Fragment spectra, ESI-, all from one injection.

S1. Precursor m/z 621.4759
171.1022(2%)
193.1233(3%)
275.2016(4%)
279.2323(3%)
281.2488(100%) <C18H33O2->
293.2124(24%) <C18H29O3->
311.2229(27%) <C18H31O4->
575.4686(16%) <C36H63O5- (loss of CH2O2)>
Interpretation: Tentative composition C37H65O7-. Elutes at 10.4 min. Energy setting: 30.

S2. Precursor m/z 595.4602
193.1235(4%)
211.1338(3%)
255.2332(100%) <C16H31O2->
275.2021(4%) <C18H27O2->
283.2647(5%) <C18H35O2->
293.2125(29%) <C18H29O3->
311.2231(38%) <C18H31O4->
549.4536(19%) <C34H61O5- (loss of CH2O2)>
Interpretation: Tentative composition C35H63O7-. Elutes at 10.4 min. Energy setting: 30.

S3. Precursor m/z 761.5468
78.9589(14%) <O3P->
148.8123(11%)
148.8226(15%)
148.8323(22%)
148.8439(12%)
148.8535(9%)
148.8642(9%)
155.8073(6%)
168.0432(58%) <C4H11NO4P->
210.2099(6%)
215.1076(5%) <C14H15O2->
234.8677(6%)
357.9424(6%)
376.1479(6%)
413.2820(7%)
418.7635(7%)
473.4123(6%)
506.2285(6%)
544.9357(6%)
567.0010(6%)
587.4752(6%)
701.5251(100%) <C38H74N2O7P- (loss of C2H4O2)>
Interpretation: A weak lead: PE-Cer 36:2;O3, C38H75N2O7P, [M+CH3COO]-. Elutes at 10.4 min. Energy setting: 30.

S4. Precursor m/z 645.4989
78.9586(9%) <O3P->
87.9131(3%)
105.9841(3%)
124.8436(3%)
140.0117(39%) <C2H7NO4P->
281.2477(10%) <C18H33O2->
295.2269(6%) <C18H31O3->
389.7642(3%)
452.0411(4%)
541.0400(4%)
630.2825(3%)
645.4982(100%) <precursor>
Interpretation: Ion C35H70N2O6P-, likely [M-H]- of C35H71N2O6P; structure open. A better scan would help confirm this. Elutes at 10.5 min. Energy setting: 30.

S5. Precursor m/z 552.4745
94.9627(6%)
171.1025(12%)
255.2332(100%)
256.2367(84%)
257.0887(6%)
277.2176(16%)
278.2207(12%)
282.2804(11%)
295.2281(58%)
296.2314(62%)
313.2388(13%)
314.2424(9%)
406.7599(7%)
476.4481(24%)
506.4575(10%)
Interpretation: Tentative composition C34H63O5-. What was isolated is the M+1 isotope of that ion. Elutes at 10.5 min. Energy setting: 30.

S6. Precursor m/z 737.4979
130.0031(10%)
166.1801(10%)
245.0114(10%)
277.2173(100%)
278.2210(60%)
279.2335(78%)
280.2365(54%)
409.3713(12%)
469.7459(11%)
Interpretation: [M-H]- of PE 36:5, C41H72NO8P. What was isolated is the M+1 isotope of that ion. Elutes at 10.5 min. Energy setting: 30.

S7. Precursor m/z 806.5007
140.0118(2%)
277.2175(17%) <C18H29O2->
279.2331(100%) <C18H31O2->
281.2488(7%) <C18H33O2->
476.2787(4%) <C23H43NO7P->
738.5081(6%)
Interpretation: A weak lead: PE 36:4, C41H74NO8P, [M-H+HCOONa]-. Another ion of the same compound would help confirm this. Elutes at 10.5 min. Energy setting: 30.

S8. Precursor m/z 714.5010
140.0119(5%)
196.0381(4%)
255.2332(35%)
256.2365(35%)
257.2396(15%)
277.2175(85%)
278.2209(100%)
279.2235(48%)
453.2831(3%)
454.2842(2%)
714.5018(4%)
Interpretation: Tentative composition C39H71NO8P-. What was isolated is the M+2 isotope of that ion. Elutes at 10.5 min. Energy setting: 30.

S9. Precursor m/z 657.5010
78.9589(10%) <O3P->
85.9909(1%)
124.1536(1%)
140.0117(46%) <C2H7NO4P->
191.9488(1%)
407.4477(1%)
457.2880(1%)
496.7732(1%)
642.5295(1%)
657.4985(100%) <precursor>
Interpretation: Likely the lipid PE-Cer 34:2;O2 (C36H71N2O6P, [M-H]-). A better scan would help confirm this. Elutes at 10.5 min. Energy setting: 30.

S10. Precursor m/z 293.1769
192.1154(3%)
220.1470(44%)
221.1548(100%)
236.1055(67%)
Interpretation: Ranked ion formulas (unconfirmed): C17H25O4- (score 0.85, explains 97%). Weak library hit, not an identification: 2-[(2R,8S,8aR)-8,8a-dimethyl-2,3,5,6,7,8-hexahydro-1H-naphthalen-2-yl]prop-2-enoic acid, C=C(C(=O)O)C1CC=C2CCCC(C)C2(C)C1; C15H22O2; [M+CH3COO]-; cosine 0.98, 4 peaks. Elutes at 10.5 min. Energy setting: 30.

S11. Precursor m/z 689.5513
109.0404(4%) <C5H5N2O->
127.0513(28%) <C5H7N2O2->
128.0349(4%) <C5H6NO3->
145.0618(27%) <C5H9N2O3->
158.9734(3%)
161.1525(3%)
206.8389(3%)
221.0813(3%) <C12H13O4->
247.0813(3%)
252.7493(3%)
281.2486(13%) <C18H33O2->
283.2634(15%) <C18H35O2->
308.3353(3%)
345.2905(3%) <C22H37N2O->
361.2862(3%) <C22H37N2O2->
381.3137(3%) <C22H41N2O3->
405.2762(8%) <C23H37N2O4->
407.2927(7%) <C23H39N2O4->
448.4012(3%) <C25H54NO5->
671.5387(8%) <C41H71N2O5- (loss of H2O)>
689.5486(100%) <precursor>
Interpretation: Tentative composition C41H73N2O6-. Elutes at 10.5 min. Energy setting: 30.

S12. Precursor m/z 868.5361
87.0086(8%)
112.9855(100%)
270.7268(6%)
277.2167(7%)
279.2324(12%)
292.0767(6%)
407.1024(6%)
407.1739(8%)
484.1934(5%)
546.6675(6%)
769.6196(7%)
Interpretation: Tentative composition C46H79NO12P-. A better scan would help confirm this. Some main peaks are unassigned, so the spectrum may be mixed. Elutes at 10.5 min. Energy setting: 30.

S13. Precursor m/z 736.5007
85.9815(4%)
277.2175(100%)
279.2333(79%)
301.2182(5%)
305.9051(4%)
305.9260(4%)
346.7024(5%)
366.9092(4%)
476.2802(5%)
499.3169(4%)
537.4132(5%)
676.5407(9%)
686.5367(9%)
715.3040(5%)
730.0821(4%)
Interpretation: Ranked ion formulas (unconfirmed): C41H70NO10- (score 0.68, explains 53%). If right, neutral C41H71NO10, [M-H]-. Assuming C41H70NO10-: fragments: 301.2182 C20H29O2-, 279.2333 C18H31O2-, 277.2175 C18H29O2-. Elutes at 10.5 min. Energy setting: 30.

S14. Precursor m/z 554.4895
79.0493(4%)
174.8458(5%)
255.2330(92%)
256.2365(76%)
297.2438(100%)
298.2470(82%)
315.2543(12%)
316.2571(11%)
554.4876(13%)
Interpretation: Composition C34H65O5-; not identified further. What was isolated is the M+1 isotope of that ion. Elutes at 10.6 min. Energy setting: 30.

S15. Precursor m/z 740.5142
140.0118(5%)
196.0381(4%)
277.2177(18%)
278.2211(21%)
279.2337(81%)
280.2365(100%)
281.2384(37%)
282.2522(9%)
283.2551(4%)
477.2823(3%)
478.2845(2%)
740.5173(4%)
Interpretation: Composition C41H73NO8P-; not identified further. What was isolated is the M+2 isotope of that ion. Elutes at 10.6 min. Energy setting: 30.

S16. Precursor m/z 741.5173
140.0118(3%)
196.0377(2%)
277.2179(12%) <C18H29O2->
278.2211(18%)
279.2346(62%)
280.2368(100%)
281.2390(58%)
282.2427(16%)
283.2552(6%)
478.2885(3%)
Interpretation: Composition C38H75N2NaO8P-; not identified further. Another ion of the same compound would help confirm this. Elutes at 10.6 min. Energy setting: 30.

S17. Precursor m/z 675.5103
78.9588(13%) <O3P->
140.0117(100%) <C2H7NO4P->
213.8162(5%)
245.7736(5%)
275.9319(5%)
348.1918(6%)
675.5090(100%) <precursor>
Interpretation: Likely the lipid PE-Cer 34:1;O3 (C36H73N2O7P, [M-H]-). Elutes at 10.6 min. Energy setting: 30.

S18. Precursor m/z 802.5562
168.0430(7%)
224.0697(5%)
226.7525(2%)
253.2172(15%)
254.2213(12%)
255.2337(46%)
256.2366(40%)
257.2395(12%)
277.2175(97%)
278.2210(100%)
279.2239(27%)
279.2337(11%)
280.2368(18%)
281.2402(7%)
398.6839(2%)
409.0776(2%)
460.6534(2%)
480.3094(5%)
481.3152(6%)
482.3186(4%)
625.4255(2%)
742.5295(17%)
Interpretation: Tentative composition C43H79NO10P-. What was isolated is the M+2 isotope of that ion. Elutes at 10.6 min. Energy setting: 30.

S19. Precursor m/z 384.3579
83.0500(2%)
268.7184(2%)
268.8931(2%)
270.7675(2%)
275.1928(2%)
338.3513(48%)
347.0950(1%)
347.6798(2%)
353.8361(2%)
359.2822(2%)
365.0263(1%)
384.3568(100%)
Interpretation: Composition C24H47O3-; not identified further. What was isolated is the M+1 isotope of that ion. Elutes at 10.6 min. Energy setting: 30.

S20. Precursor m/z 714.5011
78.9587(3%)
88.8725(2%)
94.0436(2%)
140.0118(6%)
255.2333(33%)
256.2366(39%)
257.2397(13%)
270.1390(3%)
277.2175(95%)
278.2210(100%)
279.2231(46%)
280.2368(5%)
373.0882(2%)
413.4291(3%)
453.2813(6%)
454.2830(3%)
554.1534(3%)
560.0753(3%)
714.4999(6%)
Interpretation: Tentative composition C39H71NO8P-. What was isolated is the M+2 isotope of that ion. Elutes at 10.6 min. Energy setting: 30.

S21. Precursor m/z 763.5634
78.9589(8%) <O3P->
168.0432(45%) <C4H11NO4P->
703.5403(100%) <C38H76N2O7P- (loss of C2H4O2)>
Interpretation: Ion C40H80N2O9P-, likely [M+HCOO]- of C39H79N2O7P; structure open. Elutes at 10.6 min. Energy setting: 30.

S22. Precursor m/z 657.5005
75.9081(2%)
78.9589(12%) <O3P->
97.8726(2%)
115.1151(2%)
128.0549(3%)
130.0009(3%)
140.0118(44%) <C2H7NO4P->
228.8138(2%)
273.1136(3%)
336.3447(3%)
403.3523(3%)
657.4984(100%) <precursor>
Interpretation: Likely the lipid PE-Cer 34:2;O2 (C36H71N2O6P, [M-H]-). A better scan would help confirm this. Elutes at 10.6 min. Energy setting: 30.

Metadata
Species: Helicoverpa armigera
MS platform: Thermo Fusion Tribrid Orbitrap
Preparation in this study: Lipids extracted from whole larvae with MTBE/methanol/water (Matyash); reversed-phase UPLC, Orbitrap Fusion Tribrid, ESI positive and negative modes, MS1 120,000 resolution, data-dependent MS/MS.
Time: mid response (12-24 h)
Treatment: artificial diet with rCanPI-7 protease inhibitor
Method: negative mode
Medium: artificial diet
Material: whole larvae
Dataset: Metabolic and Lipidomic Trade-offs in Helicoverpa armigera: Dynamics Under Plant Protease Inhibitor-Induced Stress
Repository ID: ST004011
